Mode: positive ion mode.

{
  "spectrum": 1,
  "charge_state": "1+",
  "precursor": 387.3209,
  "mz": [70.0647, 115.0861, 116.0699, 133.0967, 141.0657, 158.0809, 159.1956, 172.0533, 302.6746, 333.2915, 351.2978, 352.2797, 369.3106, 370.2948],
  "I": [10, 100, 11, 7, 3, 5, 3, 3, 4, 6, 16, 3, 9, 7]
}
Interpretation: [M+H]+ of C21H42N2O4; a weak lead is 3-hydroxyhexadecanoyl ornithine, CCCCCCCCCCCCCC(O)CC(=O)NC(CCCN)C(=O)O or something close to it. RT = 489 s.
Peaks: m/z 70.0647 C4H8N+ | m/z 115.0861 C5H11N2O+ | m/z 116.0699 C5H10NO2+ | m/z 133.0967 C5H13N2O2+ | m/z 158.0809 C7H12NO3+ | m/z 351.2978 C21H39N2O2+ (2 H2O lost) | m/z 369.3106 C21H41N2O3+ (H2O lost) | m/z 370.2948 C21H40NO4+ (NH3 lost)
Ranked candidates for C21H42N2O4 [M+H]+: 3-hydroxyhexadecanoyl ornithine, CCCCCCCCCCCCCC(O)CC(=O)NC(CCCN)C(=O)O 55% | other 45%

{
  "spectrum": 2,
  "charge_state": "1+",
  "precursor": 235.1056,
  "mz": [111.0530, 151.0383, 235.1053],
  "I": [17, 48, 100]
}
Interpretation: Best ion formula, uncertain: C12H15N2O3+. A better scan would help confirm this. RT = 599 s.
Peaks: m/z 151.0383 C8H7O3+ (C4H8N2 lost) | m/z 235.1053 C12H15N2O3+ precursor

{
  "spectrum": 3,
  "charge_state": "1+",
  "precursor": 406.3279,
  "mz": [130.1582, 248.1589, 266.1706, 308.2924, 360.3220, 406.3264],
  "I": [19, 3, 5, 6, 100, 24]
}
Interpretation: Best ion formula, uncertain: C25H44NO3+. A better scan would help confirm this. RT = 652 s.
Peaks: m/z 130.1582 C8H20N+ | m/z 308.2924 C20H38NO+ (C5H6O2 lost) | m/z 360.3220 C24H42NO+ (CH2O2 lost) | m/z 406.3264 C25H44NO3+ precursor
Ranked candidates for C25H43NO3 [M+H]+: 2-(1-methyl-4-octadecanoylpyrrol-2-yl)acetic acid, CCCCCCCCCCCCCCCCCC(=O)c1cc(CC(=O)O)n(C)c1 7% | 2-(hexadecylamino)-3-(4-hydroxyphenyl)propanoic acid, CCCCCCCCCCCCCCCCNC(Cc1ccc(O)cc1)C(=O)O 3% | other 90%

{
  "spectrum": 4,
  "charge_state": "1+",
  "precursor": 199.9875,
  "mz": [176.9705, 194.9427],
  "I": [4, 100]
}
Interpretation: Likely inorganic or metal-containing ion. A better scan would help confirm this. RT = 901 s

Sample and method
Mass spectrometer: LTQ Orbitrap Elite
Study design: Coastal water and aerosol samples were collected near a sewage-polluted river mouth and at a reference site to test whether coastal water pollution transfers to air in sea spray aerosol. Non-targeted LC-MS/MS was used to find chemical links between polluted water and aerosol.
Run type: blank
Project: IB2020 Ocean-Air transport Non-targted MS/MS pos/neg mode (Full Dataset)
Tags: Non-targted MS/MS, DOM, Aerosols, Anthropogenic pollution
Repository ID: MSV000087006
